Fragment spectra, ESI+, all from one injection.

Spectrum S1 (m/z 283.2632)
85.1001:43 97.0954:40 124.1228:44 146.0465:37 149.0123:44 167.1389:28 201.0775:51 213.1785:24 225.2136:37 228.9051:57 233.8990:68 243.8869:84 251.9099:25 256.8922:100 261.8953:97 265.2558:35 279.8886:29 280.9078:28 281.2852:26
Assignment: Ion formula C18H35O2+; adduct and structure open. This scan alone may not settle the call. Some main peaks are unassigned, so the spectrum may be mixed. It comes off at 10.4 min.

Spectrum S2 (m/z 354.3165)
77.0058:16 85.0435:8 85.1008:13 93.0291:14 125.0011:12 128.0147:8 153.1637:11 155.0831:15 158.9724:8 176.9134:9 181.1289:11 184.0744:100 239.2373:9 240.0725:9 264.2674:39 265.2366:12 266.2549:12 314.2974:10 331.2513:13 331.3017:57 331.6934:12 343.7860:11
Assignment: Low-mass fragments fit 153.1637 C11H21+, 85.1008 C6H13+. It comes off at 10.4 min.

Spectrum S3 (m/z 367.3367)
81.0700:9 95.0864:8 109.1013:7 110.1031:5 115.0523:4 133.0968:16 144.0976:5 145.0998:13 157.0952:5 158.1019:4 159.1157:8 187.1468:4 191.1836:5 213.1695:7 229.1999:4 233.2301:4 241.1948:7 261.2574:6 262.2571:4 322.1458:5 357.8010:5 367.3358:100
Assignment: Tentative composition C27H43+. It comes off at 10.5 min.

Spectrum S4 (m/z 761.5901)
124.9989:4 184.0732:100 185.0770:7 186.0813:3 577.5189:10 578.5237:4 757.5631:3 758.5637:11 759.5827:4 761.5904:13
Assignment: Likely the lipid PC 34:1 (C42H82NO8P, [M+H]+). The selected precursor is its M+1 isotope peak. Confidence 0.85. It comes off at 10.5 min.

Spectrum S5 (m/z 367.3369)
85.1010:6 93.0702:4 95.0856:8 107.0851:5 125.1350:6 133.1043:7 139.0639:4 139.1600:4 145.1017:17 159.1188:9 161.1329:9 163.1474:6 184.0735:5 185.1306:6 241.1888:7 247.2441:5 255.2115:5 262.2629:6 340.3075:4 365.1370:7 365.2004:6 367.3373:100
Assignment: Ion formula C27H43+; adduct and structure open. This scan alone may not settle the call. It comes off at 10.5 min.

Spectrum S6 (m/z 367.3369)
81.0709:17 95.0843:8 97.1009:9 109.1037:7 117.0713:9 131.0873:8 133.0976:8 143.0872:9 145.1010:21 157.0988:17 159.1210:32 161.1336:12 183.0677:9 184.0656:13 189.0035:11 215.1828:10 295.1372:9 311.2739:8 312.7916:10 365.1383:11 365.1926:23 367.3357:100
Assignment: Ion formula C27H43+; adduct and structure open. This scan alone may not settle the call. It comes off at 10.5 min.

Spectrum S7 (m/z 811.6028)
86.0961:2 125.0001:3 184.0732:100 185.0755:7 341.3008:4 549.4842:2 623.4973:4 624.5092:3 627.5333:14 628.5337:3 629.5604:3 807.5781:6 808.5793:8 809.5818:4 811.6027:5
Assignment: A weak lead: PC 38:4, C46H84NO8P, [M+H]+. The selected precursor is its M+1 isotope peak. Confidence 0.63. It comes off at 10.6 min.

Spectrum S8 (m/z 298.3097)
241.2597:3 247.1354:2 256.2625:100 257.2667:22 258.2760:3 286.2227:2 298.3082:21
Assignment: C19H40NO+; most likely C19H39NO as [M+H]+. No structure assigned. Class: Fatty Acyls. This scan alone may not settle the call. Confidence 0.89. It comes off at 10.6 min.
Peak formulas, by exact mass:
  298.3082: C19H40NO+ precursor
  256.2625: C16H34NO+ (C3H6 lost)
Candidates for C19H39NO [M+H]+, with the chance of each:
  Palmitoylisopropylamide, CCCCCCCCCCCCCCCC(=O)NC(C)C 30%
  Hexadecanoic acid propylamide, CCCCCCCCCCCCCCCC(=O)NCCC 3%
  not listed 67%

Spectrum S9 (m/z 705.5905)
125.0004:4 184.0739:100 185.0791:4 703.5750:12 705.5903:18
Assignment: Ion formula C39H82N2O6P+; adduct and structure open. Class: Sphingolipids. Confidence 1.00. It comes off at 10.6 min.
Peak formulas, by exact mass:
  705.5903: C39H82N2O6P+ precursor
  184.0739: C5H15NO4P+
  125.0004: C2H6O4P+

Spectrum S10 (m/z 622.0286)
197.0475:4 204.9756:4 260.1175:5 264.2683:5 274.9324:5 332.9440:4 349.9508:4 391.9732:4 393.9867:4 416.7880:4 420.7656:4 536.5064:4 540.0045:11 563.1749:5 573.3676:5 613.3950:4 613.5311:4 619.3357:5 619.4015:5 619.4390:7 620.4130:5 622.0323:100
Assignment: Not annotated. It comes off at 10.7 min.

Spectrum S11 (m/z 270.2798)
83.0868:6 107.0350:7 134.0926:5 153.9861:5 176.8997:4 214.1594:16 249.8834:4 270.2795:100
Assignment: Tentative composition C17H36NO+. This scan alone may not settle the call. It comes off at 10.7 min.

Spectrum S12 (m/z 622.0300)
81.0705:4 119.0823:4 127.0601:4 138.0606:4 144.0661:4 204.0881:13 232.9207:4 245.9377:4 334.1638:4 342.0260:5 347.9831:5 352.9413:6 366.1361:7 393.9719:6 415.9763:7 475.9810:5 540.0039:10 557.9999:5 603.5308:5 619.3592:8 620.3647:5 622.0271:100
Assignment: No confident match or formula. It comes off at 10.7 min.

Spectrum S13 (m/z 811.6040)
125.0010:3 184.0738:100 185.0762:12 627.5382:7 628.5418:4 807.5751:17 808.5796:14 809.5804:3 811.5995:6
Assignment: Likely the lipid PC 38:4 (C46H84NO8P, [M+H]+). The selected precursor is its M+1 isotope peak. Confidence 0.90. It comes off at 10.9 min.

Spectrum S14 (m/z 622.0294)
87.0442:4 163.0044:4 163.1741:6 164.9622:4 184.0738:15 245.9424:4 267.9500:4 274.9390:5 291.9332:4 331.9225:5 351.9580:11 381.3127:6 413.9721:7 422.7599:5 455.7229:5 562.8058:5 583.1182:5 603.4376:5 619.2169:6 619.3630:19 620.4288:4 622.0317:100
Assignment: Low-mass fragments fit 87.0442 C4H7O2+. It comes off at 10.9 min.

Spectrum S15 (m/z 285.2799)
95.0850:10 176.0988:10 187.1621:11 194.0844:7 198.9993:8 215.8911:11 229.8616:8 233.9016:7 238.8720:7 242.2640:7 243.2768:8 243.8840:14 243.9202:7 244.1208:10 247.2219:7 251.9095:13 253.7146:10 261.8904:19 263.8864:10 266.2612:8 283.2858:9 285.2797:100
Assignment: Tentative composition C18H37O2+. This scan alone may not settle the call. It comes off at 10.9 min.

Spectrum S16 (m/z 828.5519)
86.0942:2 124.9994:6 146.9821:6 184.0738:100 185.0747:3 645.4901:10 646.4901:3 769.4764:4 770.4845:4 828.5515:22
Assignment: Tentative composition C46H80NNaO8P+. Class: Glycerophospholipids. Confidence 0.63. It comes off at 11.0 min.
Peak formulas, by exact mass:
  828.5515: C46H80NNaO8P+ precursor
  769.4764: C43H71NaO8P+ (C3H9N lost)
  146.9821: C2H5NaO4P+

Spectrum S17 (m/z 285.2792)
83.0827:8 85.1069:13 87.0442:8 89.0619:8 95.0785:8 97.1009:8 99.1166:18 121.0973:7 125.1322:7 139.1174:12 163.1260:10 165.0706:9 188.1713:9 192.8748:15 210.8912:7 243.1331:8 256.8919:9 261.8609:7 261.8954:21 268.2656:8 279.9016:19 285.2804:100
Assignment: Tentative composition C18H37O2+. It comes off at 11.0 min.

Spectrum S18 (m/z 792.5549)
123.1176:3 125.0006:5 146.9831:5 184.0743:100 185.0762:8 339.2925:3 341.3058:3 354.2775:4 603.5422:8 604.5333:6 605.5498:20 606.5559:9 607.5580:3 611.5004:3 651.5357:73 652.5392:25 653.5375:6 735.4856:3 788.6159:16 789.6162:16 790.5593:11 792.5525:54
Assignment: Ion formula C45H79NO8P+; adduct and structure open. It comes off at 11.0 min.

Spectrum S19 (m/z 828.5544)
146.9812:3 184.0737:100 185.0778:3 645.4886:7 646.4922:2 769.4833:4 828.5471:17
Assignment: Tentative composition C46H80NNaO8P+. Class: Glycerophospholipids. Confidence 0.89. It comes off at 11.0 min.
Peak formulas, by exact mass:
  828.5471: C46H80NNaO8P+ precursor
  645.4886: C43H65O4+ (C3H15NNaO4P lost)

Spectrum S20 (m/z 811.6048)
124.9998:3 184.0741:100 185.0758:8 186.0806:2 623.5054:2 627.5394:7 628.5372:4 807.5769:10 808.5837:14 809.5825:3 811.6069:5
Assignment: Lipid PC 38:4 (C46H84NO8P, [M+H]+); chains and positions are not fixed. The selected precursor is its M+1 isotope peak. Confidence 0.91. It comes off at 11.1 min.

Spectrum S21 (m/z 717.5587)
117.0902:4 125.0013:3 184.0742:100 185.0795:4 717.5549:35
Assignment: Tentative composition C39H78N2O7P+. It comes off at 11.1 min.
Peak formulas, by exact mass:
  717.5549: C39H78N2O7P+ precursor
  184.0742: C5H15NO4P+

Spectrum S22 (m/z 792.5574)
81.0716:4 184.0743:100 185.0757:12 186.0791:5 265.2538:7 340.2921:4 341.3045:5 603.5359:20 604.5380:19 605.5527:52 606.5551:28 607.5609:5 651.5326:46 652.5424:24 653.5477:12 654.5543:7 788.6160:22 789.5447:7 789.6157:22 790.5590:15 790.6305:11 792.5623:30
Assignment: Tentative composition C45H79NO8P+. Class: Glycerophospholipids. This scan alone may not settle the call. Confidence 0.88. It comes off at 11.2 min.
Peak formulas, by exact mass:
  792.5623: C45H79NO8P+ precursor
  652.5424: C39H75NO4P+ (C6H4O4 lost)
  603.5359: C39H71O4+ (C6H8NO4P lost)
  341.3045: C21H41O3+
  184.0743: C5H15NO4P+

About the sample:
Organism: Mus musculus
Acquired on: maXis
Run details: treatment: poly I:C, Streptococcus; material: fetal intestine
Dataset: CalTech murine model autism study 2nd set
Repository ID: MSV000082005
